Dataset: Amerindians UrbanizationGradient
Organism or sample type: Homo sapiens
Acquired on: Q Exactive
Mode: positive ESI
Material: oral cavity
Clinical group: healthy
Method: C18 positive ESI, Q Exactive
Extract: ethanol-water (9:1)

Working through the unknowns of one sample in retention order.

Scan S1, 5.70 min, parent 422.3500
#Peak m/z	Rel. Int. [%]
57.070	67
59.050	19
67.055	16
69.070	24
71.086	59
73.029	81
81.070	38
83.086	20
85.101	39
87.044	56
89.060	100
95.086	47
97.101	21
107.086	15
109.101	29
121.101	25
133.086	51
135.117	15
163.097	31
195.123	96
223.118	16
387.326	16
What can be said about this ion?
Ion C22H48NO6+, likely [M+NH4]+ of C22H44O6; structure open. A better scan would help confirm this.
Peak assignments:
- 57.070 = C4H9+
- 59.050 = C3H7O+
- 67.055 = C5H7+
- 69.070 = C5H9+
- 71.086 = C5H11+
- 73.029 = C3H5O2+
- 81.070 = C6H9+
- 83.086 = C6H11+
- 85.101 = C6H13+
- 87.044 = C4H7O2+
- 95.086 = C7H11+
- 97.101 = C7H13+
- 107.086 = C8H11+
- 109.101 = C8H13+
- 163.097 = C7H15O4+
- 195.123 = C8H19O5+
- 223.118 = C9H19O6+
Ranked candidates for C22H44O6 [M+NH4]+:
- CCCCCCCCCCCCCOCCOCCOCCOCCOC=O (in silico) 0.15
- something else 0.85

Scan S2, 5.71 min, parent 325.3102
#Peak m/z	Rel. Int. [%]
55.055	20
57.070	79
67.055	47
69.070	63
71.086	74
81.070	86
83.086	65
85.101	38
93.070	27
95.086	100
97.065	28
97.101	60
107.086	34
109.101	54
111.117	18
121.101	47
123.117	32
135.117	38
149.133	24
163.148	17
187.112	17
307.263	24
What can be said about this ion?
Likely the lipid FA 21:1 (C21H40O2, [M+H]+).
Peak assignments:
- 55.055 = C4H7+
- 57.070 = C4H9+
- 67.055 = C5H7+
- 69.070 = C5H9+
- 71.086 = C5H11+
- 81.070 = C6H9+
- 83.086 = C6H11+
- 85.101 = C6H13+
- 93.070 = C7H9+
- 95.086 = C7H11+
- 97.065 = C6H9O+
- 97.101 = C7H13+
- 107.086 = C8H11+
- 109.101 = C8H13+
- 111.117 = C8H15+
- 123.117 = C9H15+
- 149.133 = C11H17+
- 163.148 = C12H19+

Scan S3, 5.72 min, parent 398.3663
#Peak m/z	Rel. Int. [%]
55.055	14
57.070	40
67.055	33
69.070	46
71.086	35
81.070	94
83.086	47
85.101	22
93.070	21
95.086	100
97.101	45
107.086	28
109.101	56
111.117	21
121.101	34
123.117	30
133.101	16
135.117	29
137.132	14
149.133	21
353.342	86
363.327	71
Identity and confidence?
Fragments with one fitting formula: 149.133 C11H17+, 137.132 C10H17+, 123.117 C9H15+, 111.117 C8H15+, 109.101 C8H13+, 107.086 C8H11+, 97.101 C7H13+, 95.086 C7H11+, 93.070 C7H9+, 85.101 C6H13+, 83.086 C6H11+, 81.070 C6H9+, 71.086 C5H11+, 69.070 C5H9+, 67.055 C5H7+, 57.070 C4H9+, 55.055 C4H7+. No confident formula. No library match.

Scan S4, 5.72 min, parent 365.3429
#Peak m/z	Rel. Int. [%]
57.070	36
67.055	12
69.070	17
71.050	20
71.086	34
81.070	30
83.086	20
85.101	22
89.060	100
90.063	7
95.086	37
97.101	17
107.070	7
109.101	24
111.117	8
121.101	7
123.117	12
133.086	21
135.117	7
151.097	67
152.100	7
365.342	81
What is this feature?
Best ion formula, uncertain: C24H45O2+.
Peak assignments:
- 57.070 = C4H9+
- 67.055 = C5H7+
- 69.070 = C5H9+
- 71.050 = C4H7O+
- 71.086 = C5H11+
- 81.070 = C6H9+
- 83.086 = C6H11+
- 85.101 = C6H13+
- 95.086 = C7H11+
- 97.101 = C7H13+
- 109.101 = C8H13+
- 111.117 = C8H15+
- 123.117 = C9H15+
- 365.342 = C24H45O2+ (precursor)

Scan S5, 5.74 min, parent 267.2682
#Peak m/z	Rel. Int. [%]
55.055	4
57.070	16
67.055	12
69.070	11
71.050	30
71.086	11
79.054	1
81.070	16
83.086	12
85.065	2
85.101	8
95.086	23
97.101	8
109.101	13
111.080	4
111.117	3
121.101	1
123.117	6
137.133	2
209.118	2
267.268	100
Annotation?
A weak lead: FOH 18:2, C18H34O, [M+H]+.
Peak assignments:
- 55.055 = C4H7+
- 57.070 = C4H9+
- 67.055 = C5H7+
- 69.070 = C5H9+
- 71.050 = C4H7O+
- 71.086 = C5H11+
- 81.070 = C6H9+
- 83.086 = C6H11+
- 85.065 = C5H9O+
- 85.101 = C6H13+
- 95.086 = C7H11+
- 97.101 = C7H13+
- 109.101 = C8H13+
- 111.080 = C7H11O+
- 111.117 = C8H15+
- 123.117 = C9H15+
- 137.133 = C10H17+
- 267.268 = C18H35O+ (precursor)

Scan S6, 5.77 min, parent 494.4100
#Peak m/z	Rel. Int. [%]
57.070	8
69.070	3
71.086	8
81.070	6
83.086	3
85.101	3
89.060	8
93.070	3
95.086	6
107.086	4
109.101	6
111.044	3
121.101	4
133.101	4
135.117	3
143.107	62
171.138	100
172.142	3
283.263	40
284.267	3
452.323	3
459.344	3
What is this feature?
Fragments with one fitting formula: 143.107 C8H15O2+, 109.101 C8H13+, 95.086 C7H11+, 89.060 C4H9O2+, 81.070 C6H9+, 71.086 C5H11+, 57.070 C4H9+. Formula candidates: C30H57NO2P+ 0.10. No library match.

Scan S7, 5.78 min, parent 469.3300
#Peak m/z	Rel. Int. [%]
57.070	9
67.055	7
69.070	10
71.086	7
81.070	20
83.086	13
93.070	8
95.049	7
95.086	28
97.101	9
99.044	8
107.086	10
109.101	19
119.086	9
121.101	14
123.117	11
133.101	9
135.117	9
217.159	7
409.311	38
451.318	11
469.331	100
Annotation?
Best ion formula, uncertain: C28H46NaO4+.
Peak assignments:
- 57.070 = C4H9+
- 67.055 = C5H7+
- 69.070 = C5H9+
- 71.086 = C5H11+
- 81.070 = C6H9+
- 83.086 = C6H11+
- 93.070 = C7H9+
- 95.049 = C6H7O+
- 95.086 = C7H11+
- 97.101 = C7H13+
- 99.044 = C5H7O2+
- 107.086 = C8H11+
- 109.101 = C8H13+
- 119.086 = C9H11+
- 123.117 = C9H15+
- 217.159 = C15H21O+
- 409.311 = C28H41O2+
- 451.318 = C28H44NaO3+
- 469.331 = C28H46NaO4+ (precursor)

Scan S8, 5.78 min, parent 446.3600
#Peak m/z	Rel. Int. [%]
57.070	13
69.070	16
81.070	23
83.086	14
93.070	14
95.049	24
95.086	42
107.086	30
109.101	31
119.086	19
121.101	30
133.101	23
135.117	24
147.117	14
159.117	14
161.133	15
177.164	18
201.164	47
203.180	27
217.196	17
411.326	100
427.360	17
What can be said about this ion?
Fragments with one fitting formula: 161.133 C12H17+, 159.117 C12H15+, 147.117 C11H15+, 119.086 C9H11+, 109.101 C8H13+, 107.086 C8H11+, 95.086 C7H11+, 93.070 C7H9+, 83.086 C6H11+, 81.070 C6H9+, 69.070 C5H9+, 57.070 C4H9+. No confident formula. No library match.

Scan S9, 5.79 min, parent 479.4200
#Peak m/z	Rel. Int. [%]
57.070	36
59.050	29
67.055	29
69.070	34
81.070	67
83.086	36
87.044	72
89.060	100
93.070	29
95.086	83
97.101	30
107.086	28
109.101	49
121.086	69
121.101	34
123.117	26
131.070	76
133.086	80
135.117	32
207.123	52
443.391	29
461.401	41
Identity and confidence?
Ion C29H55N2O3+, likely [M+H]+ of C29H54N2O3; structure open. A better scan would help confirm this.
Peak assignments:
- 57.070 = C4H9+
- 59.050 = C3H7O+
- 67.055 = C5H7+
- 69.070 = C5H9+
- 81.070 = C6H9+
- 83.086 = C6H11+
- 87.044 = C4H7O2+
- 93.070 = C7H9+
- 95.086 = C7H11+
- 97.101 = C7H13+
- 107.086 = C8H11+
- 109.101 = C8H13+
- 123.117 = C9H15+
- 131.070 = C6H11O3+

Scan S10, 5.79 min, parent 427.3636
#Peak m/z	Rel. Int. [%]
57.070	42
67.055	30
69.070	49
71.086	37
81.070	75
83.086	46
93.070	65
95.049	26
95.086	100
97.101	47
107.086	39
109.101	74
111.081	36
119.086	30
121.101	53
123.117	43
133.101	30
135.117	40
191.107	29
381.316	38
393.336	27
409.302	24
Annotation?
Fragments with one fitting formula: 123.117 C9H15+, 119.086 C9H11+, 109.101 C8H13+, 107.086 C8H11+, 97.101 C7H13+, 95.086 C7H11+, 95.049 C6H7O+, 93.070 C7H9+, 83.086 C6H11+, 81.070 C6H9+, 71.086 C5H11+, 69.070 C5H9+, 67.055 C5H7+, 57.070 C4H9+. Formula candidates: C23H47N4O3+ 0.28. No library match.

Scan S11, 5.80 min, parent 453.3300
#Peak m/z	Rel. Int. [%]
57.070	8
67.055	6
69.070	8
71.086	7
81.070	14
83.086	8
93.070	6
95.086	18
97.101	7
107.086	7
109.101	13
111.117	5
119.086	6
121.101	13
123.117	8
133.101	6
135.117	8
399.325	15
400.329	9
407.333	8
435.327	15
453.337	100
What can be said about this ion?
Fragments with one fitting formula: 123.117 C9H15+, 119.086 C9H11+, 111.117 C8H15+, 109.101 C8H13+, 107.086 C8H11+, 97.101 C7H13+, 95.086 C7H11+, 93.070 C7H9+, 83.086 C6H11+, 81.070 C6H9+, 71.086 C5H11+, 69.070 C5H9+, 67.055 C5H7+, 57.070 C4H9+. No confident formula. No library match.

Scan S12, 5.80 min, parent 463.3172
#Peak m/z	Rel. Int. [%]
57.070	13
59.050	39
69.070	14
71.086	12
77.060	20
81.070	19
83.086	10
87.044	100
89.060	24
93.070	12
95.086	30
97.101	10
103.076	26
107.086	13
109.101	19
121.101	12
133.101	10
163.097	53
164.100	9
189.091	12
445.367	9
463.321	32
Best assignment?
Ion C29H44NaO3+, likely [M+Na]+ of C29H44O3; structure open. This ion alone may not settle the call.
Peak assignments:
- 57.070 = C4H9+
- 59.050 = C3H7O+
- 69.070 = C5H9+
- 71.086 = C5H11+
- 77.060 = C3H9O2+
- 81.070 = C6H9+
- 83.086 = C6H11+
- 87.044 = C4H7O2+
- 93.070 = C7H9+
- 95.086 = C7H11+
- 97.101 = C7H13+
- 103.076 = C5H11O2+
- 107.086 = C8H11+
- 109.101 = C8H13+
- 189.091 = C12H13O2+
- 463.321 = C29H44NaO3+ (precursor)

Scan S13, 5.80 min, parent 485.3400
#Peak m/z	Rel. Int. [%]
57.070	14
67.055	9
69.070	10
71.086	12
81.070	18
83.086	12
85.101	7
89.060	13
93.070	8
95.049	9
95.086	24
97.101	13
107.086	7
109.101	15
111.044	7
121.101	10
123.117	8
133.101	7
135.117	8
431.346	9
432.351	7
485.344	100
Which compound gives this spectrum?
Fragments with one fitting formula: 123.117 C9H15+, 111.044 C6H7O2+, 109.101 C8H13+, 107.086 C8H11+, 97.101 C7H13+, 95.086 C7H11+, 93.070 C7H9+, 89.060 C4H9O2+, 85.101 C6H13+, 83.086 C6H11+, 81.070 C6H9+, 71.086 C5H11+, 69.070 C5H9+, 67.055 C5H7+, 57.070 C4H9+. Often a marker: 89.060 (polyethylene glycol unit); isomers are possible. No confident formula. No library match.

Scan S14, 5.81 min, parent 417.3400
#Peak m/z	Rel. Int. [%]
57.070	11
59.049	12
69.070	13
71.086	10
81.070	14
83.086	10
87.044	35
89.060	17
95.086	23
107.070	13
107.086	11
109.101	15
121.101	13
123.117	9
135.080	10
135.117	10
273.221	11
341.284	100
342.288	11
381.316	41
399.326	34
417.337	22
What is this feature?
Ion C23H46NO5+, likely [M+NH4]+ of C23H42O5; structure open. The selected precursor is its M+1 isotope peak.

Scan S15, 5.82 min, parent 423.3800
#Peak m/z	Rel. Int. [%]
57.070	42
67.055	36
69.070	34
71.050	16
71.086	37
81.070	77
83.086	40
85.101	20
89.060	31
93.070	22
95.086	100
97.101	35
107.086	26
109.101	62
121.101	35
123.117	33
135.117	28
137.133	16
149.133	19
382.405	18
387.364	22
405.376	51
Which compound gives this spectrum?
A weak lead: FA 27:2;O, C27H50O3, [M+H]+.
Peak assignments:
- 57.070 = C4H9+
- 67.055 = C5H7+
- 69.070 = C5H9+
- 71.050 = C4H7O+
- 71.086 = C5H11+
- 81.070 = C6H9+
- 83.086 = C6H11+
- 85.101 = C6H13+
- 93.070 = C7H9+
- 95.086 = C7H11+
- 97.101 = C7H13+
- 107.086 = C8H11+
- 109.101 = C8H13+
- 123.117 = C9H15+
- 137.133 = C10H17+
- 149.133 = C11H17+
- 387.364 = C27H47O+
